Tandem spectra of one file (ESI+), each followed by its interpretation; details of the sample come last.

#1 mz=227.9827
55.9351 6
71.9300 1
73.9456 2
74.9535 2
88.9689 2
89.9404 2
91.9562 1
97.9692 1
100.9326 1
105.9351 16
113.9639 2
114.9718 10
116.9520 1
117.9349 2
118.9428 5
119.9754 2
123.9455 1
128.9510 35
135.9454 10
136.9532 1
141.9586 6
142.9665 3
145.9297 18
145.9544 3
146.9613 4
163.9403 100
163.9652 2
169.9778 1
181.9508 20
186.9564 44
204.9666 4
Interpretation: Reads as inorganic or metal-containing ion. Confidence 0.80. Retention time: 646 s.

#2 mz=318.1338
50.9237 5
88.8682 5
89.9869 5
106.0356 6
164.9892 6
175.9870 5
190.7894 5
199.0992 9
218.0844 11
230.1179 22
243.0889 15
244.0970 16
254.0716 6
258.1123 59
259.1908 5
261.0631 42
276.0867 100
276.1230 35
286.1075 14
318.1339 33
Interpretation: Best ion formula, uncertain: C17H20NO5+. Confidence 0.89. Retention time: 644 s.
Peak formulas, by exact mass: 318.1339 C17H20NO5+ (precursor); 286.1075 C16H16NO4+ loss of CH4O; 276.1230 C15H18NO4+ loss of C2H2O; 276.0867 C14H14NO5+ loss of C3H6; 261.0631 C13H11NO5+•; 244.0970 C14H14NO3+ loss of C3H6O2; 230.1179 C14H16NO2+ loss of C3H4O3

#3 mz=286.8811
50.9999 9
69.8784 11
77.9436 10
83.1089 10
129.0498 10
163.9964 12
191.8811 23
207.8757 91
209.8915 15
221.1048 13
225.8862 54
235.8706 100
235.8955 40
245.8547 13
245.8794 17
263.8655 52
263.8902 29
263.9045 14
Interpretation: Reads as inorganic or metal-containing ion. Confidence 0.80. Retention time: 640 s.

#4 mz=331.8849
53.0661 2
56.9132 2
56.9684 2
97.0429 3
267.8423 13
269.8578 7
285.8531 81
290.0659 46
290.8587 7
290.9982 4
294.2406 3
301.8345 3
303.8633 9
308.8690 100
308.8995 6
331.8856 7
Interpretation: Reads as inorganic or metal-containing ion. Confidence 0.80. Retention time: 644 s.

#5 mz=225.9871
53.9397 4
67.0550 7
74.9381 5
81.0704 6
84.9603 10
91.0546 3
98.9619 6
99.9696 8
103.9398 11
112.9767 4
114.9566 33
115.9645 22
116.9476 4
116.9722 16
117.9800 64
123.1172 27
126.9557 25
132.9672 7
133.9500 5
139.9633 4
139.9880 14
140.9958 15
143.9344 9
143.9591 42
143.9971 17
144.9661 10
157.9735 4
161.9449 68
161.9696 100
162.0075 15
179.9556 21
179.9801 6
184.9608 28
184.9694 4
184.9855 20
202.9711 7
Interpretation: Reads as inorganic or metal-containing ion. Confidence 0.80. Retention time: 643 s.

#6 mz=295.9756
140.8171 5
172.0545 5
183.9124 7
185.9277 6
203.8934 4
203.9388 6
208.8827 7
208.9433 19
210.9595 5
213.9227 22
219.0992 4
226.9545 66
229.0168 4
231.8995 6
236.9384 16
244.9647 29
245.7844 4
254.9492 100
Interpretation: Reads as inorganic or metal-containing ion. Confidence 0.80. Retention time: 643 s.

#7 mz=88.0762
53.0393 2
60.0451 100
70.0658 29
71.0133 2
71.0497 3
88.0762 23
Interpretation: C4H10NO+; most likely C4H9NO as [M+H]+. No structure assigned. Confidence 0.90. Retention time: 642 s.
Ranked candidates for C4H9NO [M+H]+: 43% N-ethylacetamide, CCNC(C)=O; 6% 3-methylazetidin-2-ol, CC1CNC1O; 6% 1-methylazetidin-2-ol, CN1CCC1O; 4% 2-methylazetidin-2-ol, CC1(O)CCN1; 41% something else
Peak formulas, by exact mass: 88.0762 C4H10NO+ (precursor); 70.0658 C4H8N+ loss of H2O; 60.0451 C2H6NO+ loss of C2H4

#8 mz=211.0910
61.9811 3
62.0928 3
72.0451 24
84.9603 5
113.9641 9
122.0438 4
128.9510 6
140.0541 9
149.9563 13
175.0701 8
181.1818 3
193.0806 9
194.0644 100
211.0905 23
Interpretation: Precursor loses NH3 to 194.0644. Small ions: 72.0451 C3H6NO+. Retention time: 641 s.

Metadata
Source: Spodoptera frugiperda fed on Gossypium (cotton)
Mass spectrometer: Q Exactive
Preparation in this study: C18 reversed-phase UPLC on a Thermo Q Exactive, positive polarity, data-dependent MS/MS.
Sample metadata: material: larval midgut content; method: C18 reversed phase UPLC, positive mode, Q Exactive
Project: Massive Cotton pos gutcontent faeces
